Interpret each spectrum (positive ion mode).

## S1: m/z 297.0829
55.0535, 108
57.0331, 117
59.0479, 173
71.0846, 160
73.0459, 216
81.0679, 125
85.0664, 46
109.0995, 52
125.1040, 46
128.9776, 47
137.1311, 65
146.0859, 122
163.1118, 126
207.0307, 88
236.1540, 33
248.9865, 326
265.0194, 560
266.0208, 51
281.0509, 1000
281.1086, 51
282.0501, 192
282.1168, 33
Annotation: Likely siloxane background ion. Estimated probability 0.95. RT = 212 s

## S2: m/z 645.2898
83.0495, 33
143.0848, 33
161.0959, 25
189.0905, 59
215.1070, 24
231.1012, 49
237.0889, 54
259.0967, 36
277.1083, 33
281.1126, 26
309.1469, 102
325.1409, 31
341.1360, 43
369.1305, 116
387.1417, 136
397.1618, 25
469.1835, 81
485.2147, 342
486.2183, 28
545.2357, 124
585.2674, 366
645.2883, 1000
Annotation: Likely formula C32H46O12 ([M+Na]+, ion C32H46NaO12+). Estimated probability 0.85. RT = 213 s.
Structure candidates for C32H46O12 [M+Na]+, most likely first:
- thapsigargicin, CC=C(C)C(=O)OC1C(C)=C2C(C1OC(=O)CCCCC)C(C)(OC(C)=O)CC(OC(=O)CCC)C1(O)C2OC(=O)C1(C)O 43%
- CC=C(C)C(=O)OC1C(C)=C2C(C1OC(=O)CCCCCCC)C(C)(OC(C)=O)CC(OC(C)=O)C1(O)C2OC(=O)C1(C)O 8%
- CC=C(C)C(=O)OC1C(C)=C2C(C1OC(=O)CCCC)C(C)(OC(C)=O)CC(OC(=O)C(C)CC)C1(O)C2OC(=O)C1(C)O 5%
- none of these 44%
Annotated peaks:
- 83.0495 = C5H7O+
- 143.0848 = C11H11+
- 161.0959 = C11H13O+
- 189.0905 = C12H13O2+
- 215.1070 = C14H15O2+
- 231.1012 = C14H15O3+
- 259.0967 = C15H15O4+
- 277.1083 = C15H17O5+
- 281.1126 = C16H18NaO3+
- 469.1835 = C24H30NaO8+
- 645.2883 = C32H46NaO12+ (precursor)

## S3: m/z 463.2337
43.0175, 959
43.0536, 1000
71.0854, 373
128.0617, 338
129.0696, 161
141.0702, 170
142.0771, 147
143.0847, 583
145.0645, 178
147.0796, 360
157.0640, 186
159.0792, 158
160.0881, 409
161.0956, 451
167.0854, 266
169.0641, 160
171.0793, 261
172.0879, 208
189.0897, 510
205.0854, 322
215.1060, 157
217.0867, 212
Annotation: Tentative composition C25H35O8+. This scan alone may not settle the call. Estimated probability 0.76. RT = 214 s.
Annotated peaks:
- 43.0175 = C2H3O+
- 43.0536 = C3H7+
- 71.0854 = C5H11+
- 128.0617 = C10H8+•
- 129.0696 = C10H9+
- 141.0702 = C11H9+
- 142.0771 = C11H10+•
- 143.0847 = C11H11+
- 145.0645 = C10H9O+
- 147.0796 = C10H11O+
- 157.0640 = C11H9O+
- 159.0792 = C11H11O+
- 160.0881 = C11H12O+•
- 161.0956 = C11H13O+
- 167.0854 = C13H11+
- 169.0641 = C12H9O+
- 171.0793 = C12H11O+
- 172.0879 = C12H12O+•
- 189.0897 = C12H13O2+
- 205.0854 = C12H13O3+
- 215.1060 = C14H15O2+
- 217.0867 = C13H13O3+

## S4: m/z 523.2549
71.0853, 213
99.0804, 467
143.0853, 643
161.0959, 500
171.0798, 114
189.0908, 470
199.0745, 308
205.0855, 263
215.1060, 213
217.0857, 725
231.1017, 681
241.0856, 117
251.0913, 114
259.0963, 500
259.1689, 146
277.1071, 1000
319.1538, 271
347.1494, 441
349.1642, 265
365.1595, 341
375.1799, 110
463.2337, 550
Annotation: Likely formula C27H38O10 ([M+H]+, ion C27H39O10+). Estimated probability 0.72. RT = 214 s.
Annotated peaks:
- 71.0853 = C5H11+
- 99.0804 = C6H11O+
- 143.0853 = C11H11+
- 161.0959 = C11H13O+
- 171.0798 = C12H11O+
- 189.0908 = C12H13O2+
- 199.0745 = C13H11O2+
- 205.0855 = C12H13O3+
- 215.1060 = C14H15O2+
- 217.0857 = C13H13O3+
- 231.1017 = C14H15O3+
- 241.0856 = C15H13O3+
- 251.0913 = C13H15O5+
- 259.0963 = C15H15O4+
- 259.1689 = C17H23O2+
- 277.1071 = C15H17O5+
- 319.1538 = C18H23O5+
- 347.1494 = C19H23O6+
- 349.1642 = C19H25O6+
- 365.1595 = C19H25O7+
- 375.1799 = C21H27O6+
- 463.2337 = C25H35O8+ (C2H4O2 lost)

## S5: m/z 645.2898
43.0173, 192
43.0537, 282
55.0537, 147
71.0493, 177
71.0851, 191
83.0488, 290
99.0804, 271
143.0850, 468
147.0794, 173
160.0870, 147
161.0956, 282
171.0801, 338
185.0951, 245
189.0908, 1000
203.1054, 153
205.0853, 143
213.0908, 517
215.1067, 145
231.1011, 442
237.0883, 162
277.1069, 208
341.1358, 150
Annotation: Tentatively thapsigargicin, CC=C(C)C(=O)OC1C(C)=C2C(C1OC(=O)CCCCC)C(C)(OC(C)=O)CC(OC(=O)CCC)C1(O)C2OC(=O)C1(C)O or a related isomer (C32H46O12, [M+Na]+). Class: Carboxylic acids and derivatives. This ion alone may not settle the call. Estimated probability 0.51. RT = 215 s.
Annotated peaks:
- 43.0173 = C2H3O+
- 43.0537 = C3H7+
- 55.0537 = C4H7+
- 71.0493 = C4H7O+
- 71.0851 = C5H11+
- 83.0488 = C5H7O+
- 99.0804 = C6H11O+
- 143.0850 = C11H11+
- 147.0794 = C10H11O+
- 160.0870 = C11H12O+•
- 161.0956 = C11H13O+
- 171.0801 = C12H11O+
- 185.0951 = C13H13O+
- 189.0908 = C12H13O2+
- 203.1054 = C13H15O2+
- 205.0853 = C12H13O3+
- 213.0908 = C14H13O2+
- 215.1067 = C14H15O2+
- 231.1011 = C14H15O3+
- 237.0883 = C14H14NaO2+
- 277.1069 = C15H17O5+

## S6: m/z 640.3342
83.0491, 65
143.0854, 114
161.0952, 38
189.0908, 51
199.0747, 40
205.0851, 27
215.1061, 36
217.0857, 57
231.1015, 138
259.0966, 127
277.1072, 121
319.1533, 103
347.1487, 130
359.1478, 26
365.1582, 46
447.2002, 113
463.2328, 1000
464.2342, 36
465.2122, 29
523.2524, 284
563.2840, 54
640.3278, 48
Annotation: Likely formula C32H46O12 ([M+NH4]+, ion C32H50NO12+). Estimated probability 0.81. RT = 215 s.
Structure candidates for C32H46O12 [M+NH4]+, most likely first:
- thapsigargicin, CC=C(C)C(=O)OC1C(C)=C2C(C1OC(=O)CCCCC)C(C)(OC(C)=O)CC(OC(=O)CCC)C1(O)C2OC(=O)C1(C)O 49%
- none of these 51%
Annotated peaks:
- 83.0491 = C5H7O+
- 143.0854 = C11H11+
- 189.0908 = C12H13O2+
- 199.0747 = C13H11O2+
- 217.0857 = C13H13O3+
- 231.1015 = C14H15O3+
- 259.0966 = C15H15O4+
- 277.1072 = C15H17O5+
- 319.1533 = C18H23O5+
- 347.1487 = C19H23O6+
- 365.1582 = C19H25O7+
- 447.2002 = C24H31O8+
- 463.2328 = C25H35O8+
- 523.2524 = C27H39O10+
- 563.2840 = C30H43O10+ (C2H7NO2 lost)
- 640.3278 = C32H50NO12+ (precursor)

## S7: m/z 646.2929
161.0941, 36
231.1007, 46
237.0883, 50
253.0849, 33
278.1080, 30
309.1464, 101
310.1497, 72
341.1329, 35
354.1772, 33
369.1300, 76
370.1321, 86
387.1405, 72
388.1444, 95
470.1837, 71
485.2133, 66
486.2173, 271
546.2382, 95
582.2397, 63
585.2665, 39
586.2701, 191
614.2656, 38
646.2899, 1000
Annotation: Likely formula C32H46O12 ([M+Na]+, ion C32H46NaO12+). The selected precursor is its M+1 isotope peak. Estimated probability 0.73. RT = 215 s

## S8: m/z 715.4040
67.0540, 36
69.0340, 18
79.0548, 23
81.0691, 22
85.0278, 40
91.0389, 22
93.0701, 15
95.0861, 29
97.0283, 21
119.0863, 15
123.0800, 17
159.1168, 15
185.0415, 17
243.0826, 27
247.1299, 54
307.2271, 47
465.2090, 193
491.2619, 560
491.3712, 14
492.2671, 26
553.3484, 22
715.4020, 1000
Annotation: Likely formula C38H60O11 ([M+Na]+, ion C38H60NaO11+). Estimated probability 0.86. RT = 217 s.
Annotated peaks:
- 67.0540 = C5H7+
- 79.0548 = C6H7+
- 85.0278 = C4H5O2+
- 95.0861 = C7H11+
- 243.0826 = C9H16NaO6+
- 247.1299 = C13H20NaO3+
- 307.2271 = C19H31O3+
- 553.3484 = C32H50NaO6+
- 715.4020 = C38H60NaO11+ (precursor)

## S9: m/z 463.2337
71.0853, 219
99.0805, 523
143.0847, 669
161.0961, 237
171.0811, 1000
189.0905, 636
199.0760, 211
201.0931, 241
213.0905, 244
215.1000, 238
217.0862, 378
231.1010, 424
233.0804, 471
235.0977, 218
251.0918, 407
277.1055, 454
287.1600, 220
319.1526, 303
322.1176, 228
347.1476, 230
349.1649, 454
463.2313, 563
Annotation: Tentative composition C25H35O8+. This scan alone may not settle the call. Estimated probability 0.79. RT = 217 s.
Annotated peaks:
- 71.0853 = C5H11+
- 99.0805 = C6H11O+
- 143.0847 = C11H11+
- 161.0961 = C11H13O+
- 171.0811 = C12H11O+
- 189.0905 = C12H13O2+
- 199.0760 = C13H11O2+
- 213.0905 = C14H13O2+
- 217.0862 = C13H13O3+
- 231.1010 = C14H15O3+
- 233.0804 = C13H13O4+
- 251.0918 = C13H15O5+
- 277.1055 = C15H17O5+
- 319.1526 = C18H23O5+
- 347.1476 = C19H23O6+
- 349.1649 = C19H25O6+
- 463.2313 = C25H35O8+ (precursor)

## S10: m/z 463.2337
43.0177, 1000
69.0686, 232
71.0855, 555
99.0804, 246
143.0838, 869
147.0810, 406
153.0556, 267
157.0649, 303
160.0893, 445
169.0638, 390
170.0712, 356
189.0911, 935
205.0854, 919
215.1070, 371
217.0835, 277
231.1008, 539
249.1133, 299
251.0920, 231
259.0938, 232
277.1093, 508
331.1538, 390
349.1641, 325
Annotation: Tentative composition C25H35O8+. This scan alone may not settle the call. Estimated probability 0.79. RT = 217 s.
Annotated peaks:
- 43.0177 = C2H3O+
- 69.0686 = C5H9+
- 71.0855 = C5H11+
- 99.0804 = C6H11O+
- 147.0810 = C10H11O+
- 157.0649 = C11H9O+
- 169.0638 = C12H9O+
- 170.0712 = C12H10O+•
- 189.0911 = C12H13O2+
- 205.0854 = C12H13O3+
- 215.1070 = C14H15O2+
- 231.1008 = C14H15O3+
- 249.1133 = C14H17O4+
- 251.0920 = C13H15O5+
- 259.0938 = C15H15O4+
- 331.1538 = C19H23O5+
- 349.1641 = C19H25O6+

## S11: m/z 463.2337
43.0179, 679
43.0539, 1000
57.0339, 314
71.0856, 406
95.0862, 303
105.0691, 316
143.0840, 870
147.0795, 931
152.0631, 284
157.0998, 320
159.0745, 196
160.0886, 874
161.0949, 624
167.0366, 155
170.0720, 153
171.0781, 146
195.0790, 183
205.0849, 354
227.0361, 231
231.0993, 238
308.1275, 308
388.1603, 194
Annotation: Tentative composition C25H35O8+. This scan alone may not settle the call. Estimated probability 0.80. RT = 217 s.
Annotated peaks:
- 43.0179 = C2H3O+
- 43.0539 = C3H7+
- 57.0339 = C3H5O+
- 71.0856 = C5H11+
- 95.0862 = C7H11+
- 105.0691 = C8H9+
- 143.0840 = C11H11+
- 147.0795 = C10H11O+
- 157.0998 = C12H13+
- 160.0886 = C11H12O+•
- 161.0949 = C11H13O+
- 170.0720 = C12H10O+•
- 195.0790 = C14H11O+
- 205.0849 = C12H13O3+
- 231.0993 = C14H15O3+

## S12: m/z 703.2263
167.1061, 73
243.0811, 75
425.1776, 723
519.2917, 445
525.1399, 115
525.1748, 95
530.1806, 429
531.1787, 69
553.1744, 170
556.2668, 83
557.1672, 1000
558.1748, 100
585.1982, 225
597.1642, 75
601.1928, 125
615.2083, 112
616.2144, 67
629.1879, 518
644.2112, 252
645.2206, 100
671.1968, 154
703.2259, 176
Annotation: Losses from the precursor: CH4O to 671.1968, C6H10O4 to 557.1672. RT = 219 s

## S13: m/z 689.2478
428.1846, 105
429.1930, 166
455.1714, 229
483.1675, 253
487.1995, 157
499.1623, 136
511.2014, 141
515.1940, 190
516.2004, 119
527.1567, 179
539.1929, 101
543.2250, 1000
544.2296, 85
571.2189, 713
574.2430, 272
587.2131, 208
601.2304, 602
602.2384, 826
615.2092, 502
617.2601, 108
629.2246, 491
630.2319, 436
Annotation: Losses from the precursor: C2H4O2 to 629.2246. Tentative formulas, best first: C27H45O20+ 0.35; C38H38N2NaO9+ 0.11. RT = 222 s

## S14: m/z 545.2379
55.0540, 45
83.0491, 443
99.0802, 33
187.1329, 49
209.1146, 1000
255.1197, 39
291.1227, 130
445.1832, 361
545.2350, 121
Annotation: Likely Neohelmanthicin C, CC=C(C)C(=O)OC(c1cc(OC)c2c(c1)OCO2)C(C)OC(=O)C(C)(O)C(C)OC(=O)CCCCC (C27H38O10, [M+Na]+). Class: Benzodioxoles. Estimated probability 0.73. RT = 224 s.
Structure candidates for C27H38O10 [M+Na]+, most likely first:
- Neohelmanthicin C, CC=C(C)C(=O)OC(c1cc(OC)c2c(c1)OCO2)C(C)OC(=O)C(C)(O)C(C)OC(=O)CCCCC 73%
- none of these 27%
Annotated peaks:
- 55.0540 = C4H7+
- 83.0491 = C5H7O+ from *C(=O)C(C)=CC
- 187.1329 = C10H19O3+ from *C(C)(O)C(C)OC(=O)CCCCC
- 209.1146 = C10H18NaO3+
- 291.1227 = C16H19O5+ from *C(C)C(OC(=O)C(C)=CC)c1cc(OC)c2c(c1)OCO2
- 545.2350 = C27H38NaO10+ (precursor)

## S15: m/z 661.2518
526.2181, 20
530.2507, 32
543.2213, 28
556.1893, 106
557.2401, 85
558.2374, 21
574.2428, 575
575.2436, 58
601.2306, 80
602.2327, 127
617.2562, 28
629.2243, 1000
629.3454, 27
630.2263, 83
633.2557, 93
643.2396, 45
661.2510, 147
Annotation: Losses from the precursor: CH4O to 629.2243. Tentative formulas, best first: C33H41O14+ 0.65. If right, neutral C33H40O14, [M+H]+. Assuming C33H41O14+: main product ions: 643.2396 C33H39O13+, 633.2557 C32H41O13+, 629.2243 C32H37O13+, 601.2306 C31H37O12+, 557.2401 C30H37O10+. RT = 227 s

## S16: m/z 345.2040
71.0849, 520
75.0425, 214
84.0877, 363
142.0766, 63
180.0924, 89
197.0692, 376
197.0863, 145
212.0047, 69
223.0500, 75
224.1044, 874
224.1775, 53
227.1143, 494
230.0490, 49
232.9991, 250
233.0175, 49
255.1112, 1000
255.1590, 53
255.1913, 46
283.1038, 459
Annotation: Tentative composition C19H30NaO4+. This scan alone may not settle the call. Some main peaks are unassigned, so the spectrum may be mixed. RT = 228 s

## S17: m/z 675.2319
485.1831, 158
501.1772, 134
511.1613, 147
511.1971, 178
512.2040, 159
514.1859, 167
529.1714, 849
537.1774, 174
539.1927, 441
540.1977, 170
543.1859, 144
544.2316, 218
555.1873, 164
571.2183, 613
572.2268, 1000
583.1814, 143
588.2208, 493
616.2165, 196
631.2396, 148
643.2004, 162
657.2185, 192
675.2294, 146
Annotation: Losses from the precursor: H2O to 657.2185, CO2 to 631.2396, C5H8O4 to 543.1859, C6H10O4 to 529.1714. Tentative formulas, best first: C33H39O15+ 0.52. If right, neutral C33H38O15, [M+H]+. Assuming C33H39O15+: main product ions: 657.2185 C33H37O14+, 643.2004 C32H35O14+, 631.2396 C32H39O13+, 583.1814 C30H31O12+, 571.2183 C30H35O11+, 555.1873 C29H31O11+, 543.1859 C28H31O11+, 529.1714 C27H29O11+. RT = 230 s

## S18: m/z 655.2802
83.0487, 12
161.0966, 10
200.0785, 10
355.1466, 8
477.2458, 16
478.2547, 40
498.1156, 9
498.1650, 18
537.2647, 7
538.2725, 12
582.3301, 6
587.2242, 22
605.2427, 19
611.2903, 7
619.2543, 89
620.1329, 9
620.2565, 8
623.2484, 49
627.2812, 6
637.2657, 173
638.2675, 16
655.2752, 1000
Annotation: Losses from the precursor: H2O to 637.2657, 2 H2O to 619.2543. Tentative formulas, best first: C41H39N2O6+ 0.33; C33H43N4O8S+ 0.12. RT = 234 s

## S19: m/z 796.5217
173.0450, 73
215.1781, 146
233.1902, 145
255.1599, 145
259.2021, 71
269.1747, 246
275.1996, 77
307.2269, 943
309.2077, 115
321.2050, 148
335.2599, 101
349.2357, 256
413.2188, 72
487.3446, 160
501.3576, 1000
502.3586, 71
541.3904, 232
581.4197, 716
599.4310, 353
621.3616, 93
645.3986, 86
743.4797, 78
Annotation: Tentative composition C43H74NO12+. Estimated probability 0.51. RT = 236 s.
Annotated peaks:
- 173.0450 = C7H9O5+
- 215.1781 = C16H23+
- 233.1902 = C16H25O+
- 255.1599 = C14H23O4+
- 269.1747 = C15H25O4+
- 275.1996 = C18H27O2+
- 307.2269 = C19H31O3+
- 309.2077 = C21H27NO+•
- 321.2050 = C19H29O4+
- 335.2599 = C24H33N+•
- 349.2357 = C21H33O4+
- 501.3576 = C31H49O5+
- 621.3616 = C34H53O10+

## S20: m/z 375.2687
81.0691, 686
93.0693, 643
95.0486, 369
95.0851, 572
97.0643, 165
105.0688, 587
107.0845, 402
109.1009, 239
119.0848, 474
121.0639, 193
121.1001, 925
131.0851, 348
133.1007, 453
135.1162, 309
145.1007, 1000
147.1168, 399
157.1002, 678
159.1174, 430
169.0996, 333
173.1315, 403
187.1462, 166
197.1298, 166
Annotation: Tentative composition C27H35O+. Estimated probability 0.74. RT = 237 s.
Structure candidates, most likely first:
- 3-hydroxy-10'-apo-alpha-carotenal, CC(C=CC=O)=CC=CC=C(C)C=CC=C(C)C=CC1C(C)=CC(O)CC1(C)C as [M+H-H2O]+ 13%
- CC(C=CC=O)=CC=CC=C(C)C=CC=C(C)C=CC1C(C)=CC=CC1(C)C as [M+H]+ (in silico) 9%
- none of these 78%
Annotated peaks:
- 81.0691 = C6H9+
- 93.0693 = C7H9+
- 95.0486 = C6H7O+
- 95.0851 = C7H11+
- 97.0643 = C6H9O+
- 105.0688 = C8H9+
- 107.0845 = C8H11+
- 109.1009 = C8H13+
- 119.0848 = C9H11+
- 121.0639 = C8H9O+
- 121.1001 = C9H13+
- 131.0851 = C10H11+
- 133.1007 = C10H13+
- 135.1162 = C10H15+
- 145.1007 = C11H13+
- 147.1168 = C11H15+
- 157.1002 = C12H13+
- 159.1174 = C12H15+
- 169.0996 = C13H13+
- 173.1315 = C13H17+

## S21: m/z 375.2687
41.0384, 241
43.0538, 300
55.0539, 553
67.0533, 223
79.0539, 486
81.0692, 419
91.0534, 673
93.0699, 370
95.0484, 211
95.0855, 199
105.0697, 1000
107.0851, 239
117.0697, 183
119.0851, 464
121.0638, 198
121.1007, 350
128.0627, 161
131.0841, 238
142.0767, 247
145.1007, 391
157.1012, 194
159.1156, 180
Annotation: Tentative composition C27H35O+. This scan alone may not settle the call. Estimated probability 0.72. RT = 237 s.
Structure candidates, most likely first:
- 3-hydroxy-10'-apo-alpha-carotenal, CC(C=CC=O)=CC=CC=C(C)C=CC=C(C)C=CC1C(C)=CC(O)CC1(C)C as [M+H-H2O]+ 8%
- CC(C=CC=O)=CC=CC=C(C)C=CC=C(C)C=CC1C(C)=CC=CC1(C)C as [M+H]+ (in silico) 5%
- none of these 87%
Annotated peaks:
- 41.0384 = C3H5+
- 43.0538 = C3H7+
- 55.0539 = C4H7+
- 67.0533 = C5H7+
- 79.0539 = C6H7+
- 81.0692 = C6H9+
- 91.0534 = C7H7+
- 93.0699 = C7H9+
- 95.0484 = C6H7O+
- 95.0855 = C7H11+
- 105.0697 = C8H9+
- 107.0851 = C8H11+
- 117.0697 = C9H9+
- 119.0851 = C9H11+
- 121.0638 = C8H9O+
- 121.1007 = C9H13+
- 128.0627 = C10H8+•
- 131.0841 = C10H11+
- 142.0767 = C11H10+•
- 145.1007 = C11H13+
- 157.1012 = C12H13+
- 159.1156 = C12H15+

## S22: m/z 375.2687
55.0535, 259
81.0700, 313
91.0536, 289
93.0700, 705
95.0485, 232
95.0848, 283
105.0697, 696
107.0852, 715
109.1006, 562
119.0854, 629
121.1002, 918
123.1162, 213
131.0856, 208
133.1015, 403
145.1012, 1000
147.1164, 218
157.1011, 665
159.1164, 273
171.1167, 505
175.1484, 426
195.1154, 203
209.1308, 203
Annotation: Tentative composition C27H35O+. Estimated probability 0.74. RT = 238 s.
Structure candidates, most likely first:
- 3-hydroxy-10'-apo-alpha-carotenal, CC(C=CC=O)=CC=CC=C(C)C=CC=C(C)C=CC1C(C)=CC(O)CC1(C)C as [M+H-H2O]+ 13%
- CC(C=CC=O)=CC=CC=C(C)C=CC=C(C)C=CC1C(C)=CC=CC1(C)C as [M+H]+ (in silico) 9%
- none of these 78%
Annotated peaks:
- 55.0535 = C4H7+
- 81.0700 = C6H9+
- 91.0536 = C7H7+
- 93.0700 = C7H9+
- 95.0485 = C6H7O+
- 95.0848 = C7H11+
- 105.0697 = C8H9+
- 107.0852 = C8H11+
- 109.1006 = C8H13+
- 119.0854 = C9H11+
- 121.1002 = C9H13+
- 123.1162 = C9H15+
- 131.0856 = C10H11+
- 133.1015 = C10H13+
- 145.1012 = C11H13+
- 147.1164 = C11H15+
- 157.1011 = C12H13+
- 159.1164 = C12H15+
- 171.1167 = C13H15+
- 175.1484 = C13H19+
- 195.1154 = C15H15+
- 209.1308 = C16H17+

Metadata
Organism: Thapsia garganica
Preparation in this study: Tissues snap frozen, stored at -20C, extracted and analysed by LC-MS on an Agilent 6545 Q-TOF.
Project: Thapsia Chemical Defense
Tags: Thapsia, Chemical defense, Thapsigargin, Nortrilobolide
